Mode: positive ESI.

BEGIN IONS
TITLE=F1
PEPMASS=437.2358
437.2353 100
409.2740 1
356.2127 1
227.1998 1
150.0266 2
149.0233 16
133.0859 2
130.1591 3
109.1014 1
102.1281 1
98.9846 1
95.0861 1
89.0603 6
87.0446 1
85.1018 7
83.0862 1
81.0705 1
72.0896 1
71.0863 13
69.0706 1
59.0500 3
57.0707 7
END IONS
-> Fragments with one fitting formula: 130.1591 C8H20N+, 102.1281 C6H16N+, 95.0861 C7H11+, 89.0603 C4H9O2+, 87.0446 C4H7O2+, 85.1018 C6H13+, 83.0862 C6H11+, 81.0705 C6H9+, 71.0863 C5H11+, 69.0706 C5H9+, 59.0500 C3H7O+, 57.0707 C4H9+. Often a marker: 89.0603 (polyethylene glycol unit); isomers are possible. Eluted at 87.7 min.

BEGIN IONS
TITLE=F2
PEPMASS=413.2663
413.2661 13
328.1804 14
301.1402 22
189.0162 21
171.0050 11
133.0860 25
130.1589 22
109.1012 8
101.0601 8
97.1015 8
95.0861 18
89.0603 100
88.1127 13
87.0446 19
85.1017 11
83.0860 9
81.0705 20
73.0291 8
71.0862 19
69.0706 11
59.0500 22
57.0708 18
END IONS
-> Fragments with one fitting formula: 109.1012 C8H13+, 101.0601 C5H9O2+, 97.1015 C7H13+, 95.0861 C7H11+, 89.0603 C4H9O2+, 88.1127 C5H14N+, 87.0446 C4H7O2+, 85.1017 C6H13+, 83.0860 C6H11+, 81.0705 C6H9+, 73.0291 C3H5O2+, 71.0862 C5H11+, 69.0706 C5H9+, 59.0500 C3H7O+. Often a marker: 89.0603 (polyethylene glycol unit); isomers are possible. Eluted at 87.7 min.

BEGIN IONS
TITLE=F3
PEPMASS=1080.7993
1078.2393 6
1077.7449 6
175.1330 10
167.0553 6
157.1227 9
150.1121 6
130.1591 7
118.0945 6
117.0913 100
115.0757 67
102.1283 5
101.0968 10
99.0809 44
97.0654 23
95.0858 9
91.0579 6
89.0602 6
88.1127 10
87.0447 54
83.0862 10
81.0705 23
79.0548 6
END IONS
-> Fragments with one fitting formula: 157.1227 C9H17O2+, 130.1591 C8H20N+, 117.0913 C6H13O2+, 115.0757 C6H11O2+, 102.1283 C6H16N+, 101.0968 C6H13O+, 99.0809 C6H11O+, 97.0654 C6H9O+, 95.0858 C7H11+, 89.0602 C4H9O2+, 88.1127 C5H14N+, 87.0447 C4H7O2+, 83.0862 C6H11+, 81.0705 C6H9+, 79.0548 C6H7+. Eluted at 87.7 min.

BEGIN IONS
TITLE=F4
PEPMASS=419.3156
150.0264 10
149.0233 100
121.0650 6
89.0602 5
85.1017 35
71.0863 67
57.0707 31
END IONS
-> Fragments with one fitting formula: 121.0650 C8H9O+, 89.0602 C4H9O2+, 85.1017 C6H13+, 71.0863 C5H11+, 57.0707 C4H9+. Eluted at 87.8 min.

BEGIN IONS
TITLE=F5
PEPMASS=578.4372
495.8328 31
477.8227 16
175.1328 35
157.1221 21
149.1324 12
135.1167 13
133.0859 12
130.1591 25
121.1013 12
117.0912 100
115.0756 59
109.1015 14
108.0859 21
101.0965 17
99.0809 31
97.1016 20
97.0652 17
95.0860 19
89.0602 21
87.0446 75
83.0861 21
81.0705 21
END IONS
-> Fragments with one fitting formula: 130.1591 C8H20N+, 121.1013 C9H13+, 117.0912 C6H13O2+, 115.0756 C6H11O2+, 109.1015 C8H13+, 101.0965 C6H13O+, 99.0809 C6H11O+, 97.1016 C7H13+, 97.0652 C6H9O+, 95.0860 C7H11+, 89.0602 C4H9O2+, 87.0446 C4H7O2+, 83.0861 C6H11+, 81.0705 C6H9+. Often a marker: 89.0602 (polyethylene glycol unit); isomers are possible. Eluted at 87.8 min.

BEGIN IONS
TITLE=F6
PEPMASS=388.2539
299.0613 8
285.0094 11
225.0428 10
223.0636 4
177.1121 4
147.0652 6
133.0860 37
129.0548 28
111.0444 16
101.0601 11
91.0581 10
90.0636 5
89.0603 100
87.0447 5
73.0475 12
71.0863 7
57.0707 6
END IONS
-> Fragments with one fitting formula: 129.0548 C6H9O3+, 111.0444 C6H7O2+, 101.0601 C5H9O2+, 89.0603 C4H9O2+, 87.0447 C4H7O2+, 71.0863 C5H11+, 57.0707 C4H9+. Often a marker: 89.0603 (polyethylene glycol unit); isomers are possible. Eluted at 87.8 min.

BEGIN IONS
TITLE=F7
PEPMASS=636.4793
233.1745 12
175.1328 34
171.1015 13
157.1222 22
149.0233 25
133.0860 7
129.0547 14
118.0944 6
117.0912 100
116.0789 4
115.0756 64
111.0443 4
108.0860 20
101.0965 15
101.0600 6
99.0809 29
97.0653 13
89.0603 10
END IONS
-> Fragments with one fitting formula: 117.0912 C6H13O2+, 115.0756 C6H11O2+, 101.0965 C6H13O+, 101.0600 C5H9O2+, 99.0809 C6H11O+, 97.0653 C6H9O+, 89.0603 C4H9O2+. Eluted at 87.8 min.

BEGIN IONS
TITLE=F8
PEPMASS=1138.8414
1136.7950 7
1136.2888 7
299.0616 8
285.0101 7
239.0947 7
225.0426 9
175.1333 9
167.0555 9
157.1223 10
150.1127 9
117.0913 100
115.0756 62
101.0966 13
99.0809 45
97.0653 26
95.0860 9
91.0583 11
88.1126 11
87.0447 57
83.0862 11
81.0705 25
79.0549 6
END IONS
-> Fragments with one fitting formula: 150.1127 C6H16NO3+, 117.0913 C6H13O2+, 115.0756 C6H11O2+, 101.0966 C6H13O+, 99.0809 C6H11O+, 97.0653 C6H9O+, 95.0860 C7H11+, 88.1126 C5H14N+, 87.0447 C4H7O2+, 83.0862 C6H11+, 81.0705 C6H9+, 79.0549 C6H7+. Eluted at 87.8 min.

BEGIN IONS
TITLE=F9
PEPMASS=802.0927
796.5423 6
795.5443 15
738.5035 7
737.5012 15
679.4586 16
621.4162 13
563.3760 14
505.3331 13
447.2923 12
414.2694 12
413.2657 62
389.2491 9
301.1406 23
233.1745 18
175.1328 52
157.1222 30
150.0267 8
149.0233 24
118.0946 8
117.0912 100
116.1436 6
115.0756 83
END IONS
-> Fragments with one fitting formula: 117.0912 C6H13O2+, 116.1436 C7H18N+, 115.0756 C6H11O2+. Eluted at 87.8 min.

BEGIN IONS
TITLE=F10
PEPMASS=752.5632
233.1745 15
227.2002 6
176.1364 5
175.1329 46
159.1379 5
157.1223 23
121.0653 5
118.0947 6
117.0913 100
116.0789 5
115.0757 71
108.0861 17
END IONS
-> Fragments with one fitting formula: 117.0913 C6H13O2+, 115.0757 C6H11O2+. Eluted at 87.8 min.

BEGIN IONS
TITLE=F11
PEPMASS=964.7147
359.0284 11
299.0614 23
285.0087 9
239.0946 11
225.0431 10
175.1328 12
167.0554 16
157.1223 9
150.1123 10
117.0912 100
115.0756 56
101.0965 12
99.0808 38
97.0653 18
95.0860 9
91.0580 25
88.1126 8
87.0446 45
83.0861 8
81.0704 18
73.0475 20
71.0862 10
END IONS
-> Fragments with one fitting formula: 117.0912 C6H13O2+, 115.0756 C6H11O2+, 101.0965 C6H13O+, 99.0808 C6H11O+, 97.0653 C6H9O+, 95.0860 C7H11+, 88.1126 C5H14N+, 87.0446 C4H7O2+, 83.0861 C6H11+, 81.0704 C6H9+, 71.0862 C5H11+. Eluted at 87.9 min.

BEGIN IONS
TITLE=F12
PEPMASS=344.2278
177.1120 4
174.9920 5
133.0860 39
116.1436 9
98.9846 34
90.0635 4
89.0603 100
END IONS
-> Fragments with one fitting formula: 116.1436 C7H18N+, 89.0603 C4H9O2+. Often a marker: 89.0603 (polyethylene glycol unit); isomers are possible. Eluted at 87.9 min.

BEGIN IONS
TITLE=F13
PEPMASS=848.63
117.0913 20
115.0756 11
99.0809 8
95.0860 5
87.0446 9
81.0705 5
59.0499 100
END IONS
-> Fragments with one fitting formula: 117.0913 C6H13O2+, 115.0756 C6H11O2+, 99.0809 C6H11O+, 87.0446 C4H7O2+, 81.0705 C6H9+, 59.0499 C3H7O+. Eluted at 87.9 min.

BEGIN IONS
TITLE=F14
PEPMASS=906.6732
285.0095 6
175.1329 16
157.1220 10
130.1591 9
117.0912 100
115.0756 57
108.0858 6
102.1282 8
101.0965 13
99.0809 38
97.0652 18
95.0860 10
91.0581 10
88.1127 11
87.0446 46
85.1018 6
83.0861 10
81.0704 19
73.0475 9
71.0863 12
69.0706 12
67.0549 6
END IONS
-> Fragments with one fitting formula: 130.1591 C8H20N+, 117.0912 C6H13O2+, 115.0756 C6H11O2+, 102.1282 C6H16N+, 101.0965 C6H13O+, 99.0809 C6H11O+, 97.0652 C6H9O+, 95.0860 C7H11+, 88.1127 C5H14N+, 87.0446 C4H7O2+, 85.1018 C6H13+, 83.0861 C6H11+, 81.0704 C6H9+, 71.0863 C5H11+, 69.0706 C5H9+, 67.0549 C5H7+. Eluted at 87.9 min.

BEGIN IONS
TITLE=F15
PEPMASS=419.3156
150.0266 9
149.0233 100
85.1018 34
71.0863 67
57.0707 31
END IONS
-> Fragments with one fitting formula: 85.1018 C6H13+, 71.0863 C5H11+, 57.0707 C4H9+. Eluted at 87.9 min.

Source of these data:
Sample origin: Theonella swinhoei
Instrument: Q Exactive
Preparation in this study: Sponge extracts analysed by LC-MS on a Q Exactive; extraction phases and collision energy settings varied between runs.
Title: Theonella swinhoei (white chemotype)
Repository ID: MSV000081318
